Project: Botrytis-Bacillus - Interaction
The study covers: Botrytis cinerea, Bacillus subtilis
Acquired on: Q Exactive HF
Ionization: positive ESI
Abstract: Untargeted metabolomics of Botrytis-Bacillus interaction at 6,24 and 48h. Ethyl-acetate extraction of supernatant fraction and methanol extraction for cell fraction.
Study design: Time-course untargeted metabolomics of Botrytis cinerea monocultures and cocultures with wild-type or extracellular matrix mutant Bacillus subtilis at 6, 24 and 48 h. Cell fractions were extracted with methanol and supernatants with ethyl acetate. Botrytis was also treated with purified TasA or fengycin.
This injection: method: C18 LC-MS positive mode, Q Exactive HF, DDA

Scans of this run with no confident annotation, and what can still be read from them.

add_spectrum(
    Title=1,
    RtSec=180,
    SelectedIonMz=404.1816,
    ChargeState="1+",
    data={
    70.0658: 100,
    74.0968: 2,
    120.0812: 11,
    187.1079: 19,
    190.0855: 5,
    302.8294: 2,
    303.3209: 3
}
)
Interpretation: Ion formula probably C20H26N3O6+. This ion alone may not settle the call.
Annotated peaks: 70.0658 C4H8N+ | 120.0812 C8H10N+ | 187.1079 C8H15N2O3+

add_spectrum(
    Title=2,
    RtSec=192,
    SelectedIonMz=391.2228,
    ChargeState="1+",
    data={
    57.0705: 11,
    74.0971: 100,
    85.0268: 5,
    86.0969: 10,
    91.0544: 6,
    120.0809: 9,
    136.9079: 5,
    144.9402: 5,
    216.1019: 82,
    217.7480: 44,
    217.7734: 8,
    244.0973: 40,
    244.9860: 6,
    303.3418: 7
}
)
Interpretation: Likely Spirotetramat, CCOC(=O)OC1=C(c2cc(C)ccc2C)C(=O)NC12CCC(OC)CC2 (C21H27NO5, [M+NH4]+).
Ranked candidates for C21H27NO5 [M+NH4]+: 0.77 Spirotetramat, CCOC(=O)OC1=C(c2cc(C)ccc2C)C(=O)NC12CCC(OC)CC2 | 0.23 other
Annotated peaks: 57.0705 C4H9+ | 74.0971 C4H12N+ | 86.0969 C5H12N+ | 91.0544 C7H7+ | 120.0809 C8H10N+ | 216.1019 C13H14NO2+ | 244.0973 C14H14NO3+

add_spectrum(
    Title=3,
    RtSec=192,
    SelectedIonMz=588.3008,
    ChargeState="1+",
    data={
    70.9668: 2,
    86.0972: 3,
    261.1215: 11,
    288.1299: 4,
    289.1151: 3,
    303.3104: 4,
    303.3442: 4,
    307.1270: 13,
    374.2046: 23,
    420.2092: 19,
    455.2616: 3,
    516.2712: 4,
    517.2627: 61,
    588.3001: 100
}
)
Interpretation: Likely formula C27H43N5O8 ([M+Na]+, ion C27H43N5NaO8+).
Annotated peaks: 86.0972 C5H12N+ | 261.1215 C12H18N2NaO3+ | 289.1151 C10H17N4O6+ | 307.1270 C13H20N2NaO5+ | 374.2046 C15H28N5O6+ | 420.2092 C16H30N5O8+ | 516.2712 C27H38N3O7+ (loss of H5N2NaO) | 588.3001 C27H43N5NaO8+ (precursor)

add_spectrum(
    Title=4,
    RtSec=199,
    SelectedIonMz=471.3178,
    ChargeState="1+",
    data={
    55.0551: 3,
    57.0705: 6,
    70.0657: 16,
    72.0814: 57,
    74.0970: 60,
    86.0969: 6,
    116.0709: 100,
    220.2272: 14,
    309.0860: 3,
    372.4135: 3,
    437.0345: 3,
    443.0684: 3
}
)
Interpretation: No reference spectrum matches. Ranked ion formulas (unconfirmed): C23H43N4O6+, score 0.30. Small ions: 116.0709 C5H10NO2+, 86.0969 C5H12N+, 74.0970 C4H12N+, 72.0814 C4H10N+, 70.0657 C4H8N+, 57.0705 C4H9+.

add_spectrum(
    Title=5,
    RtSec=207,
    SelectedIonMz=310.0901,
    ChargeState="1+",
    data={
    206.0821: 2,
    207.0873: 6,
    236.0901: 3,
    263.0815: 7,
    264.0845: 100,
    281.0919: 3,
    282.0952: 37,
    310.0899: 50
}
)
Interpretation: Ion formula C17H13N2O4+; adduct and structure open. What was isolated is the M+1 isotope of that ion.

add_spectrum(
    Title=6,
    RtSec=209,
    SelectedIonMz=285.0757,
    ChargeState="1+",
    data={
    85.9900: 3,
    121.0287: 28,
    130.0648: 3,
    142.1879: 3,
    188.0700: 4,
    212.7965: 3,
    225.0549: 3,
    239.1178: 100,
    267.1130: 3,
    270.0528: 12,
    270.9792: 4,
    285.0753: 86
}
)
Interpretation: Ion formula probably C16H13O5+.

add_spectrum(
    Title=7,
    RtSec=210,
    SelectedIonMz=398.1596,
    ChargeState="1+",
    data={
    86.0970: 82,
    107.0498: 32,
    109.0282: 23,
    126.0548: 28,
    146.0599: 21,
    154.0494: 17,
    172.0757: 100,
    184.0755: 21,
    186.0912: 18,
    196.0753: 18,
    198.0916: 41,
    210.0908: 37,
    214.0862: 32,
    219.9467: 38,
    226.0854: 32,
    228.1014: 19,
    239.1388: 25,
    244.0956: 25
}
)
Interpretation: Ion formula probably C22H24NO6+.
Annotated peaks: 86.0970 C5H12N+ | 107.0498 C7H7O+ | 109.0282 C6H5O2+ | 126.0548 C6H8NO2+ | 146.0599 C9H8NO+ | 154.0494 C7H8NO3+ | 172.0757 C11H10NO+ | 184.0755 C12H10NO+ | 186.0912 C12H12NO+ | 196.0753 C13H10NO+ | 198.0916 C13H12NO+ | 214.0862 C13H12NO2+ | 244.0956 C11H16O6+•

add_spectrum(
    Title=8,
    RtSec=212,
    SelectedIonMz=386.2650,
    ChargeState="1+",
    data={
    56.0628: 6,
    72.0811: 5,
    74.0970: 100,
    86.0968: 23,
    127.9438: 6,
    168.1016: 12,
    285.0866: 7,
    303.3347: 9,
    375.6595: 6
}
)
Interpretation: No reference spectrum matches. Ranked ion formulas (unconfirmed): C19H36N3O5+, score 0.41. Small ions: 86.0968 C5H12N+, 74.0970 C4H12N+, 72.0811 C4H10N+.

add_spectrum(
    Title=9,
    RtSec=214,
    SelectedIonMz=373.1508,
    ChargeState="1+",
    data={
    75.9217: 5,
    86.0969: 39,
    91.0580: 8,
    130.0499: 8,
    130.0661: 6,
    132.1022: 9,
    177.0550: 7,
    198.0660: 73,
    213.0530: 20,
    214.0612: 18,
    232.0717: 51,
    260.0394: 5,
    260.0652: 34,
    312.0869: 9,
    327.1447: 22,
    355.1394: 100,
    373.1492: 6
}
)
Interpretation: Likely formula C18H20N4O5 ([M+H]+, ion C18H21N4O5+).
Annotated peaks: 86.0969 C5H12N+ | 130.0499 C5H8NO3+ | 130.0661 C9H8N+ | 132.1022 C6H14NO2+ | 177.0550 C10H9O3+ | 198.0660 C11H8N3O+ | 213.0530 C11H7N3O2+• | 214.0612 C11H8N3O2+ | 232.0717 C11H10N3O3+ | 312.0869 C17H14NO5+ (loss of CH7N3) | 373.1492 C18H21N4O5+ (precursor)

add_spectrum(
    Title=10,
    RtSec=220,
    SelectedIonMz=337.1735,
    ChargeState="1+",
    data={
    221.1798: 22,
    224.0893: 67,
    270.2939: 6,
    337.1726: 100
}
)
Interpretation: Ion formula probably C15H26N2NaO5+.
Annotated peaks: 224.0893 C9H15NNaO4+ | 337.1726 C15H26N2NaO5+ (precursor)

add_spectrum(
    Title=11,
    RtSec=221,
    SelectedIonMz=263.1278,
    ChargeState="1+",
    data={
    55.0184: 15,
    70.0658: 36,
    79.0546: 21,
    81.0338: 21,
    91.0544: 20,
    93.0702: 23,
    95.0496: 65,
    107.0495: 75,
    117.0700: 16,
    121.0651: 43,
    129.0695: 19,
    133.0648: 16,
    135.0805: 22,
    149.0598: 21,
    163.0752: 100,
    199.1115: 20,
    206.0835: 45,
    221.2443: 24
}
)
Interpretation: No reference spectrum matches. No formula scored well. Neutral losses: CH2O2 + H2O to 199.1115, C6H10O4 to 117.0700. Small ions: 135.0805 C9H11O+, 133.0648 C9H9O+, 121.0651 C8H9O+, 117.0700 C9H9+, 107.0495 C7H7O+, 95.0496 C6H7O+, 93.0702 C7H9+, 91.0544 C7H7+, 81.0338 C5H5O+, 79.0546 C6H7+, 70.0658 C4H8N+, 55.0184 C3H3O+.

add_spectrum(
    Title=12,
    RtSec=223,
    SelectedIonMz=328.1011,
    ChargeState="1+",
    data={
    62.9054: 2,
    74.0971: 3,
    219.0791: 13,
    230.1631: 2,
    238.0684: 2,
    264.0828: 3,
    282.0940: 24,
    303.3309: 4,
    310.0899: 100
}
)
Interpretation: Ion formula probably C17H15N2O5+. What was isolated is the M+1 isotope of that ion.

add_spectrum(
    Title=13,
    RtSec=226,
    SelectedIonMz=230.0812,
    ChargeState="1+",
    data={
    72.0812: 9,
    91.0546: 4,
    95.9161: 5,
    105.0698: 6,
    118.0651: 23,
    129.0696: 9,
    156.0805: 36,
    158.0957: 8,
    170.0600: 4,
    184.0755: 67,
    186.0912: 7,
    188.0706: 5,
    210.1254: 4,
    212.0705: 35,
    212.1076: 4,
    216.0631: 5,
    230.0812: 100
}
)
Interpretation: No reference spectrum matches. No formula scored well. Neutral losses: H2O to 212.0705, CO2 to 186.0912, CH2O2 to 184.0755, C2H2O3 to 156.0805. Small ions: 118.0651 C8H8N+, 105.0698 C8H9+, 91.0546 C7H7+, 72.0812 C4H10N+.

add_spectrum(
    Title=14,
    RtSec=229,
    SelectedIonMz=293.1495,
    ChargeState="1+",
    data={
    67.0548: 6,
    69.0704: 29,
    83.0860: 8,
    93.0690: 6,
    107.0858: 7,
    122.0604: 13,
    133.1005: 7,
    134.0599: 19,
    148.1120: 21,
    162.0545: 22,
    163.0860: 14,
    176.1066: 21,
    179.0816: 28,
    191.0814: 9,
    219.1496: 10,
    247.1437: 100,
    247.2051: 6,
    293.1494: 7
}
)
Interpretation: Ion formula C15H21N2O4+; adduct and structure open. Class: Carboxylic acids and derivatives.
Annotated peaks: 67.0548 C5H7+ | 69.0704 C5H9+ | 83.0860 C6H11+ | 107.0858 C8H11+ | 122.0604 C7H8NO+ | 133.1005 C10H13+ | 134.0599 C8H8NO+ | 148.1120 C10H14N+ | 162.0545 C9H8NO2+ | 163.0860 C9H11N2O+ | 176.1066 C11H14NO+ | 179.0816 C9H11N2O2+ | 191.0814 C10H11N2O2+ | 219.1496 C13H19N2O+ (loss of C2H2O3) | 293.1494 C15H21N2O4+ (precursor)

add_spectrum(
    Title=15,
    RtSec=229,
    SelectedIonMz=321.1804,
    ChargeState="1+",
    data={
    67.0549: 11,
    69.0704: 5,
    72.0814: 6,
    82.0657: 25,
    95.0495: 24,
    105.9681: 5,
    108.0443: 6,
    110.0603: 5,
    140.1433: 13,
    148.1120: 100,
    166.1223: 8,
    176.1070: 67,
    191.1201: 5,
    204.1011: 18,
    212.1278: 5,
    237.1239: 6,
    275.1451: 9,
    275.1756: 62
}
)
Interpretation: Likely formula C17H24N2O4 ([M+H]+, ion C17H25N2O4+). Class: Carboxylic acids and derivatives.
Annotated peaks: 67.0549 C5H7+ | 69.0704 C5H9+ | 72.0814 C4H10N+ | 82.0657 C5H8N+ | 95.0495 C6H7O+ | 108.0443 C6H6NO+ | 110.0603 C6H8NO+ | 140.1433 C9H18N+ | 148.1120 C10H14N+ | 166.1223 C10H16NO+ | 176.1070 C11H14NO+ | 212.1278 C11H18NO3+ | 237.1239 C12H17N2O3+ (loss of C5H8O) | 275.1756 C16H23N2O2+ (loss of CH2O2)

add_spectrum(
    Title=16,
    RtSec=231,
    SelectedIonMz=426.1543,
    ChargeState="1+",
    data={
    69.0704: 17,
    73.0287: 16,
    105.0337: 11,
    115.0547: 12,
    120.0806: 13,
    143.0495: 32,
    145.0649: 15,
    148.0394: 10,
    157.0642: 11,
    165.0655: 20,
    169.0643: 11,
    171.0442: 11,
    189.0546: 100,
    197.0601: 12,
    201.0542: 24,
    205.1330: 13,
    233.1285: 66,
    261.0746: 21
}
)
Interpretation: Likely formula C23H23NO7 ([M+H]+, ion C23H24NO7+).
Annotated peaks: 69.0704 C5H9+ | 73.0287 C3H5O2+ | 105.0337 C7H5O+ | 115.0547 C9H7+ | 120.0806 C8H10N+ | 143.0495 C10H7O+ | 145.0649 C10H9O+ | 148.0394 C8H6NO2+ | 169.0643 C12H9O+ | 171.0442 C11H7O2+ | 189.0546 C11H9O3+ | 197.0601 C13H9O2+ | 201.0542 C12H9O3+

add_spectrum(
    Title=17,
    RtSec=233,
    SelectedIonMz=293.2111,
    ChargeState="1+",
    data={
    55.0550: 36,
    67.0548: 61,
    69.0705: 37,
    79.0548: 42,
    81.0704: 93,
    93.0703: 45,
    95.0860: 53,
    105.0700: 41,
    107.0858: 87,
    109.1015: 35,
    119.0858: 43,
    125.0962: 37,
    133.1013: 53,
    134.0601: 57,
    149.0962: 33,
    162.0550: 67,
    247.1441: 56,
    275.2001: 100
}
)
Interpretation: Ion formula C18H29O3+; adduct and structure open.
Annotated peaks: 55.0550 C4H7+ | 67.0548 C5H7+ | 69.0705 C5H9+ | 79.0548 C6H7+ | 81.0704 C6H9+ | 93.0703 C7H9+ | 95.0860 C7H11+ | 105.0700 C8H9+ | 107.0858 C8H11+ | 109.1015 C8H13+ | 119.0858 C9H11+ | 125.0962 C8H13O+ | 133.1013 C10H13+ | 149.0962 C10H13O+

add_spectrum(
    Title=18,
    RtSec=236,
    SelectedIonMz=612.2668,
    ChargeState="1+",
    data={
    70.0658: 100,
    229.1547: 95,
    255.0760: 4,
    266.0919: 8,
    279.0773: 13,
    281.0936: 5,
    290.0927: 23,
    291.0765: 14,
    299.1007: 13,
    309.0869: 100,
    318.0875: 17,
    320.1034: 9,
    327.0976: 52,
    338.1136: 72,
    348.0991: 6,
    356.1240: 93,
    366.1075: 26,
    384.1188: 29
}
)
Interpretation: Likely formula C30H37N5O9 ([M+H]+, ion C30H38N5O9+).
Annotated peaks: 70.0658 C4H8N+ | 229.1547 C11H21N2O3+ | 279.0773 C16H11N2O3+ | 281.0936 C16H13N2O3+ | 290.0927 C17H12N3O2+ | 291.0765 C17H11N2O3+ | 299.1007 C13H17NO7+• | 309.0869 C17H13N2O4+ | 318.0875 C18H12N3O3+ | 320.1034 C18H14N3O3+ | 327.0976 C17H15N2O5+ | 338.1136 C18H16N3O4+ | 348.0991 C19H14N3O4+ | 356.1240 C18H18N3O5+ | 366.1075 C16H18N2O8+• | 384.1188 C19H18N3O6+

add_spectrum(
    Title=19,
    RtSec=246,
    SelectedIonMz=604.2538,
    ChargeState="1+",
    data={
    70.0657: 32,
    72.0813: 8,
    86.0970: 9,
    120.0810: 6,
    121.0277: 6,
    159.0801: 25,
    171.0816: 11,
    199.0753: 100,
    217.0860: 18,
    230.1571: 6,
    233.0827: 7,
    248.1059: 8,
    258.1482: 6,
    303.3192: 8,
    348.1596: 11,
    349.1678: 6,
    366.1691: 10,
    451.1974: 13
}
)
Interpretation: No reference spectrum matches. No formula scored well. Small ions: 120.0810 C8H10N+, 86.0970 C5H12N+, 72.0813 C4H10N+, 70.0657 C4H8N+.

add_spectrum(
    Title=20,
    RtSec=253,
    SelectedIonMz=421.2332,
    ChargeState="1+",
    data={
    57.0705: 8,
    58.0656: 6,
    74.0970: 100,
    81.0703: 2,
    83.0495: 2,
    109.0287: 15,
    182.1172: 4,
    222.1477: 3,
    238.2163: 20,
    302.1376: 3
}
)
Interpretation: Ion formula probably C22H33N2O6+. This ion alone may not settle the call.
Annotated peaks: 57.0705 C4H9+ | 58.0656 C3H8N+ | 74.0970 C4H12N+ | 109.0287 C6H5O2+ | 182.1172 C10H16NO2+ | 238.2163 C15H28NO+

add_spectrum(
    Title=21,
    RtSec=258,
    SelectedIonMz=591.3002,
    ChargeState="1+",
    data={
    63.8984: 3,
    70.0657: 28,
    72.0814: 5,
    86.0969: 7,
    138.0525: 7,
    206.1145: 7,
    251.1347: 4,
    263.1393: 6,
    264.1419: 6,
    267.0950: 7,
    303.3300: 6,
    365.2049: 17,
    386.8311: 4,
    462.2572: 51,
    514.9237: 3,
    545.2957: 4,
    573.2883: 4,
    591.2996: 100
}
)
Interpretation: Likely formula C27H44N4O9 ([M+Na]+, ion C27H44N4NaO9+). This ion alone may not settle the call.
Annotated peaks: 70.0657 C4H8N+ | 72.0814 C4H10N+ | 86.0969 C5H12N+ | 138.0525 C5H9NNaO2+ | 206.1145 C7H16N3O4+ | 251.1347 C8H19N4O5+ | 263.1393 C14H19N2O3+ | 462.2572 C22H37N3NaO6+ | 545.2957 C26H42N4NaO7+ (loss of CH2O2) | 591.2996 C27H44N4NaO9+ (precursor)

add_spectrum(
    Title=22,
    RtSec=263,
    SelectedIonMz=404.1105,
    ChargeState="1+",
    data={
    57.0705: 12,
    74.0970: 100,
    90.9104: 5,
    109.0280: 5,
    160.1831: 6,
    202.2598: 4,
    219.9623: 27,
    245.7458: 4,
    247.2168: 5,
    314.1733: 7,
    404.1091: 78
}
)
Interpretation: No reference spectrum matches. No formula scored well. Small ions: 74.0970 C4H12N+, 57.0705 C4H9+.

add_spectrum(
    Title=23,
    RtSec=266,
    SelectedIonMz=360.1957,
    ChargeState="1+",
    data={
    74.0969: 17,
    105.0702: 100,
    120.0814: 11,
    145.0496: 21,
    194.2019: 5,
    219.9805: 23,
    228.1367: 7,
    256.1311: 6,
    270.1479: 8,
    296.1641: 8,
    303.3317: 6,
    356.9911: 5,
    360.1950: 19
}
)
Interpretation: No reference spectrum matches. No formula scored well. Small ions: 145.0496 C6H9O4+, 120.0814 C8H10N+, 105.0702 C8H9+, 74.0969 C4H12N+.

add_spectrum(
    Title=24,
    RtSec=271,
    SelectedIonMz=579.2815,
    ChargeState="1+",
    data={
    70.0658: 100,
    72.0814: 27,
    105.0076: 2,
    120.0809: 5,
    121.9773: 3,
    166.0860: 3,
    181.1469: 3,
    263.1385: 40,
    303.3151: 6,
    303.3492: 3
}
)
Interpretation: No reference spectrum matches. No formula scored well. Small ions: 120.0809 C8H10N+, 72.0814 C4H10N+, 70.0658 C4H8N+.

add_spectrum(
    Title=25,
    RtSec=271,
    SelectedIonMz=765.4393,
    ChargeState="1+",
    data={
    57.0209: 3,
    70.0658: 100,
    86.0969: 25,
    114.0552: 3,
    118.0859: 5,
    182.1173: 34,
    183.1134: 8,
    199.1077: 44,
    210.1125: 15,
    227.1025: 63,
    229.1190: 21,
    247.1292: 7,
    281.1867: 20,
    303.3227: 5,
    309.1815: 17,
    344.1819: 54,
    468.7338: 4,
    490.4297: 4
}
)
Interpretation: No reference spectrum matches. No formula scored well. Small ions: 86.0969 C5H12N+, 70.0658 C4H8N+.
